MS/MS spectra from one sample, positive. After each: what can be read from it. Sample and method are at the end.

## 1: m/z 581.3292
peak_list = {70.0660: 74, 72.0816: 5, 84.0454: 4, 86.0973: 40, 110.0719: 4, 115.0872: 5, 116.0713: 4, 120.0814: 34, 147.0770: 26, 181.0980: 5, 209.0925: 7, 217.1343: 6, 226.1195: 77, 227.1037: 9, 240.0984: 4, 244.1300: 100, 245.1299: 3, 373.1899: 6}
Ion formula probably C27H45N6O8+. This spectrum alone may not be enough to confirm it. It comes off at 8.3 min.
Peaks: 70.0660: C4H8N+; 72.0816: C4H10N+; 86.0973: C5H12N+; 110.0719: C5H8N3+; 115.0872: C5H11N2O+; 120.0814: C8H10N+; 147.0770: C5H11N2O3+; 181.0980: C9H13N2O2+; 209.0925: C10H13N2O3+; 217.1343: C13H17N2O+; 226.1195: C10H16N3O3+; 227.1037: C10H15N2O4+; 244.1300: C10H18N3O4+

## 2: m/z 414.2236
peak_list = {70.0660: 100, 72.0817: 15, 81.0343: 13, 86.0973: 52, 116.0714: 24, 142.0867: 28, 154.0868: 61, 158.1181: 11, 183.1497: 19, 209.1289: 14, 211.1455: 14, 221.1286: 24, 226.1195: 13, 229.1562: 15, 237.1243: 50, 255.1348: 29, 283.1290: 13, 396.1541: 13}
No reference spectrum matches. Ranked ion formulas (unconfirmed): C19H32N3O7+ 0.90. The first would be C19H31N3O7 as [M+H]+. Under C19H32N3O7+: fragment formulas: 255.1348 C12H19N2O4+, 237.1243 C12H17N2O3+, 229.1562 C11H21N2O3+, 226.1195 C10H16N3O3+, 221.1286 C12H17N2O2+, 211.1455 C11H19N2O2+, 209.1289 C11H17N2O2+, 183.1497 C10H19N2O+, 158.1181 C8H16NO2+, 154.0868 C8H12NO2+, 142.0867 C7H12NO2+, 116.0714 C5H10NO2+, 86.0973 C5H12N+, 81.0343 C5H5O+, 72.0817 C4H10N+, 70.0660 C4H8N+. Neutral losses: C8H13NO5 to 211.1455. It comes off at 8.3 min.

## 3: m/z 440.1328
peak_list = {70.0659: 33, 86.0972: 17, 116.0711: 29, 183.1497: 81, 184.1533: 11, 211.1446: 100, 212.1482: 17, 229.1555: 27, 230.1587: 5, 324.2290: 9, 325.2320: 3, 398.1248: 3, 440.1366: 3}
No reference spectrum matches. Ranked ion formulas (unconfirmed): C15H26N3O10S+ 0.67. The first would be C15H25N3O10S as [M+H]+. Under C15H26N3O10S+: assigned ions: 229.1555 C11H21N2O3+, 211.1446 C11H19N2O2+, 183.1497 C10H19N2O+, 116.0711 C5H10NO2+, 86.0972 C5H12N+, 70.0659 C4H8N+. It comes off at 8.3 min.

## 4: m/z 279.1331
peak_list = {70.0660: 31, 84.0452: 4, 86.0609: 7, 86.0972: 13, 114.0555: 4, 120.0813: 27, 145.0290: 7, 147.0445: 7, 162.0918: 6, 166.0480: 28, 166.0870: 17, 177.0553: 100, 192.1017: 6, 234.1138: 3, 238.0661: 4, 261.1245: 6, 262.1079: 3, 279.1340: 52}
Ion formula probably C14H19N2O4+. Another ion of the same compound would help confirm this. It comes off at 8.3 min.
Peaks: 70.0660: C4H8N+; 86.0609: C4H8NO+; 86.0972: C5H12N+; 120.0813: C8H10N+; 145.0290: C9H5O2+; 147.0445: C9H7O2+; 162.0918: C10H12NO+; 166.0870: C9H12NO2+; 177.0553: C10H9O3+; 261.1245: C14H17N2O3+; 279.1340: precursor

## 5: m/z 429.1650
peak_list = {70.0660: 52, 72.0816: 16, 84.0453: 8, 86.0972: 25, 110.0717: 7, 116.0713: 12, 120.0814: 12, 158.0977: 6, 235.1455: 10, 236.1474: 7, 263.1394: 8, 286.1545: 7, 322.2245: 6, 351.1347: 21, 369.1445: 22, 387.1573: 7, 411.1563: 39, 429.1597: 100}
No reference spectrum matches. No confident formula. Neutral losses: H2O to 411.1563, C2H2O to 387.1573, C2H4O2 to 369.1445. Small ions: 158.0977 C11H12N+, 120.0814 C8H10N+, 116.0713 C5H10NO2+, 110.0717 C5H8N3+, 86.0972 C5H12N+, 84.0453 C4H6NO+, 72.0816 C4H10N+, 70.0660 C4H8N+. Commonly read as 120.0814 (phenylalanine immonium), 86.0972 (leucine or isoleucine immonium), 70.0660 (proline immonium), though other structures fit. It comes off at 8.3 min.

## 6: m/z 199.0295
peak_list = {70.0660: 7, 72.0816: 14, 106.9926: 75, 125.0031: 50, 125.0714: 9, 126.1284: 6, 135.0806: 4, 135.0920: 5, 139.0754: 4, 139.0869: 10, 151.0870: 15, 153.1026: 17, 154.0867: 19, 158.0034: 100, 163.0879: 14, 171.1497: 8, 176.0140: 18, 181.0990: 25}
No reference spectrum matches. No confident formula. It comes off at 8.3 min.

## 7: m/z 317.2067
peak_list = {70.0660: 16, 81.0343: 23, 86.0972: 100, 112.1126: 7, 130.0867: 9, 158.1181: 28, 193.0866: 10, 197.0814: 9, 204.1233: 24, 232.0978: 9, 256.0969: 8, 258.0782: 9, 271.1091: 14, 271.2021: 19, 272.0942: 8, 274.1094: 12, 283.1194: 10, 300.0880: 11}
Ion formula probably C15H29N2O5+. It comes off at 8.3 min.
Peaks: 70.0660: C4H8N+; 81.0343: C5H5O+; 86.0972: C5H12N+; 112.1126: C7H14N+; 130.0867: C6H12NO2+; 158.1181: C8H16NO2+; 204.1233: C9H18NO4+; 271.2021: C14H27N2O3+

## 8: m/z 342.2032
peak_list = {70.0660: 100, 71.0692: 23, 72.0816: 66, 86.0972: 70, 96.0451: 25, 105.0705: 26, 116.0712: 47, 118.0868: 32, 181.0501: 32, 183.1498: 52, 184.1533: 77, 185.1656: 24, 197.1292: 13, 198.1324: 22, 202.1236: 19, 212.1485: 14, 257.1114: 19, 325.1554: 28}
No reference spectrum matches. No confident formula. Small ions: 118.0868 C5H12NO2+, 116.0712 C5H10NO2+, 105.0705 C8H9+, 96.0451 C5H6NO+, 86.0972 C5H12N+, 72.0816 C4H10N+, 70.0660 C4H8N+. Commonly read as 86.0972 (leucine or isoleucine immonium), 70.0660 (proline immonium), though other structures fit. It comes off at 8.3 min.

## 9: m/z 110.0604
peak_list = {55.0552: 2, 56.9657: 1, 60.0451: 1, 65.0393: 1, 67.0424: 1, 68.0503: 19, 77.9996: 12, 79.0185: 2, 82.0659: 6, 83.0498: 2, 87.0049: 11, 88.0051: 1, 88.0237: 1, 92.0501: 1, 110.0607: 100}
Ion formula probably C6H8NO+. It comes off at 8.3 min.
Peaks: 55.0552: C4H7+; 60.0451: C2H6NO+; 68.0503: C4H6N+; 79.0185: C5H3O+; 82.0659: C5H8N+; 83.0498: C5H7O+; 110.0607: precursor

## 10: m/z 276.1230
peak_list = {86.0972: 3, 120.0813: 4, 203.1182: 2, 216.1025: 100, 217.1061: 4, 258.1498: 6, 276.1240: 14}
Likely formula C15H17NO4 ([M+H]+, ion C15H18NO4+). It comes off at 8.3 min.
Peaks: 216.1025: C13H14NO2+; 276.1240: precursor
Structure candidates for C15H17NO4 [M+H]+, most likely first: COC(=O)C(Cc1ccccc1)N1C(=O)CC(C)C1=O (in silico): 0.18; COC(=O)C1(C)CC(=O)C(Cc2ccccc2)NC1=O: 0.04; methyl 2-(2,6-dioxopiperidin-1-yl)-3-phenylpropanoate, COC(=O)C(Cc1ccccc1)N1C(=O)CCCC1=O: 0.03; none of these: 0.75

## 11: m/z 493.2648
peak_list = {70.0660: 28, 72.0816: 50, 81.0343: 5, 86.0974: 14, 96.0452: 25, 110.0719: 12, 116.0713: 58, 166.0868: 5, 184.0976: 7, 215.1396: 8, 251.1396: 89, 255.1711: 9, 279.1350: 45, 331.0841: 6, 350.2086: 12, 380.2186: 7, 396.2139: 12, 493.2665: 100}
Likely formula C24H36N4O7 ([M+H]+, ion C24H37N4O7+). It comes off at 8.3 min.
Peaks: 70.0660: C4H8N+; 72.0816: C4H10N+; 81.0343: C5H5O+; 86.0974: C5H12N+; 96.0452: C5H6NO+; 110.0719: C5H8N3+; 116.0713: C5H10NO2+; 166.0868: C9H12NO2+; 184.0976: C9H14NO3+; 215.1396: C10H19N2O3+; 251.1396: C13H19N2O3+; 255.1711: C13H23N2O3+; 279.1350: C14H19N2O4+; 350.2086: C18H28N3O4+; 380.2186: C19H30N3O5+; 396.2139: C19H30N3O6+; 493.2665: precursor

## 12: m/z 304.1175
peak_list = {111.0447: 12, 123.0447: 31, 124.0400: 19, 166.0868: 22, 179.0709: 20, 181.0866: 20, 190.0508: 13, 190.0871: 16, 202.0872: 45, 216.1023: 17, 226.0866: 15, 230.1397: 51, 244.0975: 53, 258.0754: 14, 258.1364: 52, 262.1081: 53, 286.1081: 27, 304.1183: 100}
Ion formula probably C16H18NO5+. It comes off at 8.3 min.
Peaks: 111.0447: C6H7O2+; 123.0447: C7H7O2+; 124.0400: C6H6NO2+; 166.0868: C9H12NO2+; 179.0709: C10H11O3+; 181.0866: C10H13O3+; 190.0508: C10H8NO3+; 190.0871: C11H12NO2+; 202.0872: C12H12NO2+; 216.1023: C13H14NO2+; 226.0866: C14H12NO2+; 244.0975: C14H14NO3+; 262.1081: C14H16NO4+; 286.1081: C16H16NO4+; 304.1183: precursor

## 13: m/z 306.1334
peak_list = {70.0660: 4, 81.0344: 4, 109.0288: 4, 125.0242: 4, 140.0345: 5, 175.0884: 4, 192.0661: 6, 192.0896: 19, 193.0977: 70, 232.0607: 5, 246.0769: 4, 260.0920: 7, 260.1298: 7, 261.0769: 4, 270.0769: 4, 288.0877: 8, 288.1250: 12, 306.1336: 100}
Likely formula C16H19NO5 ([M+H]+, ion C16H20NO5+). It comes off at 8.3 min.

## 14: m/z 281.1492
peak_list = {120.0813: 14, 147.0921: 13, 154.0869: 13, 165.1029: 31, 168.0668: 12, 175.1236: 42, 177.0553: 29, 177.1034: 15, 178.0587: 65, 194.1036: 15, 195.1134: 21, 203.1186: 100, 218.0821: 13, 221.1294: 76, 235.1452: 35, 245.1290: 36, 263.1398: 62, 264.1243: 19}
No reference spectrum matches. No confident formula. Neutral losses: H2O to 263.1398, 2 H2O to 245.1290, CH2O2 to 235.1452, C2H4O2 to 221.1294. Small ions: 168.0668 C8H10NO3+, 165.1029 C9H13N2O+, 154.0869 C8H12NO2+, 147.0921 C9H11N2+, 120.0813 C8H10N+. It comes off at 8.3 min.

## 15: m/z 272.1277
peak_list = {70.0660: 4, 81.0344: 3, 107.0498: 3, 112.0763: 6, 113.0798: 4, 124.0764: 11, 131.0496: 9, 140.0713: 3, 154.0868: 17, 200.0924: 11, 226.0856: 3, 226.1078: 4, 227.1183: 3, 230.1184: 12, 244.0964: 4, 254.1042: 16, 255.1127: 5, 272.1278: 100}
Ion formula probably C16H18NO3+. It comes off at 8.3 min.
Peaks: 70.0660: C4H8N+; 81.0344: C5H5O+; 107.0498: C7H7O+; 112.0763: C6H10NO+; 124.0764: C7H10NO+; 131.0496: C9H7O+; 140.0713: C7H10NO2+; 154.0868: C8H12NO2+; 230.1184: C14H16NO2+; 272.1278: precursor

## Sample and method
Source given for the study: cereal vinegar sediment (food)
Instrument: Q Exactive HF-X
Method: positive mode, HSS T3, Q Exactive HF-X
Material: cereal vinegar sediment
Extract: 80% methanol
Data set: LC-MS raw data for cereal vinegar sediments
Keywords: cereal vinegar sediment, LC-MS
